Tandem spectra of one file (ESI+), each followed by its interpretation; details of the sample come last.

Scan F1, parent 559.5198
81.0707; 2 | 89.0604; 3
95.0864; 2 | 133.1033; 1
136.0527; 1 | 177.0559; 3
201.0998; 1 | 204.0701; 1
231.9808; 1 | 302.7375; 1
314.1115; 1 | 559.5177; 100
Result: Tentative composition C34H68N2NaO2+. Another ion of the same compound would help confirm this. RT = 6.4 min

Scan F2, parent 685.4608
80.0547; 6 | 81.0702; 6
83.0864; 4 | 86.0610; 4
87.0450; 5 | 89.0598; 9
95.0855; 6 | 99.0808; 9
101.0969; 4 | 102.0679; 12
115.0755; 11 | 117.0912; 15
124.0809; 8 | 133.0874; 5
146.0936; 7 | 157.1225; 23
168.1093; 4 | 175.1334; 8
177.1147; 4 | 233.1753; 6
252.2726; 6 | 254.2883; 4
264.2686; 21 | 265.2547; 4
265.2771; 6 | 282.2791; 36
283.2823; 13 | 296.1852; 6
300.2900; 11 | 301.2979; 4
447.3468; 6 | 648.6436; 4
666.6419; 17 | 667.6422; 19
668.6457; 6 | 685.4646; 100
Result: Fragments with one fitting formula: 157.1225 C9H17O2+, 117.0912 C6H13O2+, 115.0755 C6H11O2+, 101.0969 C6H13O+, 99.0808 C6H11O+, 95.0855 C7H11+, 89.0598 C4H9O2+, 86.0610 C4H8NO+, 83.0864 C6H11+, 81.0702 C6H9+. Possible markers: 89.0598 (polyethylene glycol unit). Formula: undetermined. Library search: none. RT = 6.5 min

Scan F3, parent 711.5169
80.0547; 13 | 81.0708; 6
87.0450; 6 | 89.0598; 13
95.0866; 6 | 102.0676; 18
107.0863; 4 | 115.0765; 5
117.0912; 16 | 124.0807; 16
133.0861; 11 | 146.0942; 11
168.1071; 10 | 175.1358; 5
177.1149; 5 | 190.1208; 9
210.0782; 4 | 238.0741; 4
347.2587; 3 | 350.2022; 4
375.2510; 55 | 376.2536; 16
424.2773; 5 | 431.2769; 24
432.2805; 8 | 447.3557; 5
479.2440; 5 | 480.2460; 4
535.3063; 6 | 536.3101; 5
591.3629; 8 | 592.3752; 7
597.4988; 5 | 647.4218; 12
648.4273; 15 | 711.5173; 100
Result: Fragments with one fitting formula: 133.0861 C6H13O3+, 117.0912 C6H13O2+, 107.0863 C8H11+, 89.0598 C4H9O2+. Possible markers: 133.0861 (polyethylene glycol unit), 89.0598 (polyethylene glycol unit). Formula: undetermined. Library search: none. RT = 6.4 min

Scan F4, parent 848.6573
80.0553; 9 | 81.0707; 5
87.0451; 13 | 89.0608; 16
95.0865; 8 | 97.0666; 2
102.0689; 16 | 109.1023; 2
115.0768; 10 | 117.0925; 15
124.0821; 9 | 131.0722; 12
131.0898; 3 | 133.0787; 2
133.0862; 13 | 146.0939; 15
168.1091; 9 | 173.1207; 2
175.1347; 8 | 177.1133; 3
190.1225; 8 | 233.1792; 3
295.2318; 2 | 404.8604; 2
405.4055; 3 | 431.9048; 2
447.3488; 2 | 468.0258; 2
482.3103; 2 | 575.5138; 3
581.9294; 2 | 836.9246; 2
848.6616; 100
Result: The ion is C48H91NNaO9+. Another ion of the same compound would help confirm this. RT = 6.4 min

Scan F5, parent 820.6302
80.0554; 1 | 81.0705; 1 "C6H9+"
87.0449; 1 "C4H7O2+" | 89.0599; 2
102.0677; 3 | 109.1020; 1 "C8H13+"
115.0765; 1 | 117.0912; 3 "C6H13O2+"
124.0807; 2 | 133.0859; 2
134.9829; 1 | 146.0940; 2 "C8H13NNa+"
168.1090; 1 | 175.1350; 1 "C12H17N+•"
177.1145; 1 | 190.1227; 1 "C12H16NO+"
212.1355; 1 | 265.1066; 2 "C14H17O5+"
404.3547; 1 "C26H46NO2+" | 447.3532; 1
482.3076; 3 "C24H45NNaO7+" | 483.3194; 1
820.6284; 100 "precursor"
Result: Probably HexCer 40:2;O3, C46H87NO9, as [M+Na]+. Another ion of the same compound would help confirm this. RT = 6.5 min

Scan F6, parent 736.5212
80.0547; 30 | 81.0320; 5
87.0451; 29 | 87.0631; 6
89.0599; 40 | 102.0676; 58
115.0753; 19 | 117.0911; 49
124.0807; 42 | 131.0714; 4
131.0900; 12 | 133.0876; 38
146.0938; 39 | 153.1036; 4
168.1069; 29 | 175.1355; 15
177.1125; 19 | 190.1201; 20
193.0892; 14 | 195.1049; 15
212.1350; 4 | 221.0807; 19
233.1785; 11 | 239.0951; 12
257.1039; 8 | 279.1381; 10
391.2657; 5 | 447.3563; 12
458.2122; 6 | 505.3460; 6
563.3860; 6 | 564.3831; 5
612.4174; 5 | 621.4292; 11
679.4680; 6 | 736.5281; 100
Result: Fragments with one fitting formula: 117.0911 C6H13O2+, 89.0599 C4H9O2+. Possible markers: 89.0599 (polyethylene glycol unit). Formula: undetermined. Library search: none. RT = 6.5 min

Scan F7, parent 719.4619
79.0551; 8 "C6H7+" | 80.0547; 27
81.0701; 40 "C6H9+" | 83.0864; 4 "C6H11+"
87.0442; 18 "C4H7O2+" | 89.0599; 25
91.0549; 4 | 93.0709; 9 "C7H9+"
95.0856; 27 "C7H11+" | 99.0814; 4
102.0677; 39 | 107.0868; 8
109.1013; 17 "C8H13+" | 115.0767; 12
117.0910; 33 "C6H13O2+" | 120.9663; 56
121.1025; 7 | 123.1183; 8
124.0808; 30 | 133.0859; 24
133.1025; 4 | 146.0958; 27
161.1342; 4 | 168.1094; 22
175.1358; 9 | 177.1148; 14
190.1201; 13 | 193.1140; 7
212.1353; 6 | 447.3548; 11
599.5046; 38 | 600.5090; 18
601.5220; 4 | 621.4882; 100 "C39H66NaO4+ (H3PO4 lost)"
622.4899; 47 | 623.5010; 14 "C39H68NaO4+ (HO4P lost)"
Result: Probably PA 36:4, C39H69O8P, as [M+Na]+. Another ion of the same compound would help confirm this. RT = 6.5 min

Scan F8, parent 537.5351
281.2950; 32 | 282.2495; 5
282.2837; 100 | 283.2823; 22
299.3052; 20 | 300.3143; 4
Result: Tentative composition C34H69N2O2+. The call may need more than this one scan. Much of the strong signal is not assigned to this ion. RT = 6.4 min

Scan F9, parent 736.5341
80.0546; 4 | 81.0707; 1 "C6H9+"
87.0443; 4 "C4H7O2+" | 87.0632; 1
89.0598; 3 | 95.0862; 1 "C7H11+"
99.0812; 1 "C6H11O+" | 102.0676; 5
109.0762; 1 | 115.0769; 1
117.0912; 4 "C6H13O2+" | 124.0807; 4
133.0862; 3 | 146.0940; 3 "C8H13NNa+"
168.1071; 3 | 175.1354; 2 "C12H17N+•"
177.1148; 2 | 190.1205; 3 "C10H17NNaO+"
212.1367; 1 | 221.1412; 1
233.1788; 1 "C15H23NO+•" | 317.2511; 1
318.2561; 1 "C21H34O2+•" | 320.2597; 1 "C20H34NO2+"
437.3496; 1 | 447.3512; 1
482.3106; 3 | 483.3183; 1
556.4796; 1 | 621.4318; 1 "C34H62NaO8+"
736.5339; 100 "precursor"
Result: Tentatively the lipid HexCer 34:2;O3 (C40H75NO9, [M+Na]+). RT = 6.4 min

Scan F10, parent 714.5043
79.0545; 11 "C6H7+" | 81.0701; 45 "C6H9+"
83.0859; 10 "C6H11+" | 87.0443; 9 "C4H7O2+"
89.0598; 23 | 91.0552; 8 "C7H7+"
93.0701; 15 "C7H9+" | 95.0856; 39 "C7H11+"
102.0677; 15 | 105.0711; 7
107.0856; 14 "C8H11+" | 109.1012; 20 "C8H13+"
117.0911; 13 "C6H13O2+" | 121.1028; 11
123.1168; 13 "C9H15+" | 124.0821; 7
133.0860; 22 | 133.1028; 7
135.1186; 9 | 146.0958; 8
155.0105; 10 "C3H8O5P+" | 168.1099; 9
177.1148; 8 | 190.1232; 7 "C12H16NO+"
232.1334; 9 "C14H18NO2+" | 245.2305; 8
262.2529; 67 "C18H32N+" | 263.2399; 8
263.2620; 11 | 337.2796; 7
447.3560; 8 | 516.4882; 9
536.5135; 7 | 599.5037; 100
600.5076; 50 | 601.5143; 17
Result: Tentative composition C39H73NO8P+. RT = 6.5 min

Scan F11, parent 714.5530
79.0544; 6 "C6H7+" | 80.0554; 4
81.0701; 19 "C6H9+" | 89.0607; 4
91.0543; 5 "C7H7+" | 93.0700; 8 "C7H9+"
94.0662; 4 | 95.0856; 19 "C7H11+"
102.0676; 6 | 105.0702; 5 "C8H9+"
107.0857; 6 "C8H11+" | 109.1025; 9
117.0913; 6 "C6H13O2+" | 119.0870; 6
121.1013; 8 "C9H13+" | 123.1183; 4
124.0824; 6 | 133.0859; 5
133.1013; 5 "C10H13+" | 135.1187; 5
168.1097; 5 | 190.1203; 5
245.2264; 6 "C18H29+" | 250.2526; 7 "C17H32N+"
262.2277; 6 | 262.2529; 100 "C18H32N+"
263.2574; 20 | 280.2631; 6 "C18H34NO+"
447.3566; 4 | 516.4779; 17 "C34H62NO2+"
517.4805; 8 | 534.4883; 8 "C34H64NO3+"
535.4906; 4 | 599.5034; 34 "C39H67O4+"
600.5068; 19 | 601.5167; 6 "C39H69O4+"
Result: Tentatively the lipid HexCer 34:2;O3 (C40H75NO9, [M+H]+). RT = 6.4 min

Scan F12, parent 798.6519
79.0546; 3 | 81.0701; 5 "C6H9+"
83.0864; 2 | 87.0450; 2
89.0606; 2 | 91.0544; 3
93.0700; 5 "C7H9+" | 94.0652; 6 "C6H8N+"
95.0856; 5 "C7H11+" | 105.0702; 3
107.0857; 2 | 109.1014; 3
119.0859; 4 "C9H11+" | 121.1013; 4
133.1030; 3 | 135.1169; 4 "C10H15+"
233.2302; 3 | 245.2271; 4
250.2527; 7 "C17H32N+" | 262.2529; 100 "C18H32N+"
263.2566; 23 | 280.2632; 8 "C18H34NO+"
281.2668; 3 | 356.3542; 3
588.5823; 2 | 600.5723; 16 "C40H74NO2+"
601.5762; 8 | 602.5831; 4
618.5834; 6 "C40H76NO3+" | 619.5861; 4
Result: Tentatively the lipid HexCer 40:2;O3 (C46H87NO9, [M+H]+). RT = 6.6 min

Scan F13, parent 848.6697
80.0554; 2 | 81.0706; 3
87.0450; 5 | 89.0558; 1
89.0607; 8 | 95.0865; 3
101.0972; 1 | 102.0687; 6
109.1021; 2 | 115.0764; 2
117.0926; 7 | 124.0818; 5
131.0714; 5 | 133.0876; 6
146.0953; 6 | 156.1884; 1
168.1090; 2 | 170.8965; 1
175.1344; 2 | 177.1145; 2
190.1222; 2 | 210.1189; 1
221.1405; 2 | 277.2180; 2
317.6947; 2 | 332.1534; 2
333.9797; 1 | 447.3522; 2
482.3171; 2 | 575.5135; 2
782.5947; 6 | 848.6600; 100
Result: Fragments with one fitting formula: 109.1021 C8H13+, 87.0450 C4H7O2+, 81.0706 C6H9+. Formula: undetermined. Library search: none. RT = 6.6 min

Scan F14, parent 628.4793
89.0607; 8 | 102.0682; 3
103.0399; 5 "C4H7O3+" | 125.0246; 5
133.0871; 5 | 141.0562; 3
149.0600; 52 "C9H9O2+" | 150.0655; 5
151.0777; 13 | 167.0725; 6
169.0497; 23 "C8H9O4+" | 169.0888; 7
177.0551; 12 "C10H9O3+" | 179.0342; 14 "C9H7O4+"
179.0719; 4 | 193.0524; 8
195.0653; 28 "C10H11O4+" | 197.0810; 15 "C10H13O4+"
221.0448; 56 "C11H9O5+" | 222.0514; 6
223.0606; 15 "C11H11O5+" | 239.0332; 6
239.0552; 100 "C11H11O6+" | 240.0623; 14 "C11H12O6+•"
241.0709; 63 "C11H13O6+" | 257.0697; 6
259.0843; 5 | 295.1172; 28 "C15H19O6+"
296.1233; 3 | 297.1329; 25 "C15H21O6+"
313.1275; 18 "C15H21O7+" | 315.1458; 3
351.1826; 4 | 369.1978; 9
371.2145; 3 | 447.3540; 6
Result: Tentative composition C35H66NO8+. RT = 6.4 min

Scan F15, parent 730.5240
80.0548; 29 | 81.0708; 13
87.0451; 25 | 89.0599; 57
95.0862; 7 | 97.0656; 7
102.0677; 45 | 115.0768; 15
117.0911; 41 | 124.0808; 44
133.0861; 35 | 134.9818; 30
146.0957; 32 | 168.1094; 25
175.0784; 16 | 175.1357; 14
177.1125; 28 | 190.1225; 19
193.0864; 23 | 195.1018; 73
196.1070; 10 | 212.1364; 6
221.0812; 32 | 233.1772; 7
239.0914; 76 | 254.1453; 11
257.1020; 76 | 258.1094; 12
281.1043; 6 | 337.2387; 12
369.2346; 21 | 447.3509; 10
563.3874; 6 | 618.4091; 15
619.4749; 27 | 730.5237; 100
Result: Fragments with one fitting formula: 146.0957 C10H12N+, 133.0861 C6H13O3+, 117.0911 C6H13O2+, 97.0656 C6H9O+, 95.0862 C7H11+, 89.0599 C4H9O2+. Possible markers: 133.0861 (polyethylene glycol unit), 89.0599 (polyethylene glycol unit). Formula: undetermined. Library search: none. RT = 6.5 min

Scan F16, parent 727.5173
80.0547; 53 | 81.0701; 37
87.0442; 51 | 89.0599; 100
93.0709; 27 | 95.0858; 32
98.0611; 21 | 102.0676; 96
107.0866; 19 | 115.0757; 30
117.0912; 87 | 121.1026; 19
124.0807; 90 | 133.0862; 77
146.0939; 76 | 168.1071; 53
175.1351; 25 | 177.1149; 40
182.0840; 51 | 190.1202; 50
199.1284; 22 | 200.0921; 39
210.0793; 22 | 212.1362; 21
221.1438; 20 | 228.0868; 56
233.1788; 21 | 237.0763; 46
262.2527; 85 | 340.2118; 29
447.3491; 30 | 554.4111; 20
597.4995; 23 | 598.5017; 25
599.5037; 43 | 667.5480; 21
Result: Fragments with one fitting formula: 133.0862 C6H13O3+, 117.0912 C6H13O2+, 115.0757 C6H11O2+, 95.0858 C7H11+, 89.0599 C4H9O2+, 87.0442 C4H7O2+, 81.0701 C6H9+. Possible markers: 133.0862 (polyethylene glycol unit), 89.0599 (polyethylene glycol unit). Formula: undetermined. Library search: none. RT = 6.5 min

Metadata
Sample origin: Zea mays with Bacillus subtilis
Acquired on: Q-Exactive
Preparation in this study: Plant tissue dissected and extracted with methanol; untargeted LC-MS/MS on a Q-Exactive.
Treatment: Bacillus subtilis inoculation
Material: corn plant tissue
Extract: methanol
Study: Corn-Bacillus Interaction V
Tags: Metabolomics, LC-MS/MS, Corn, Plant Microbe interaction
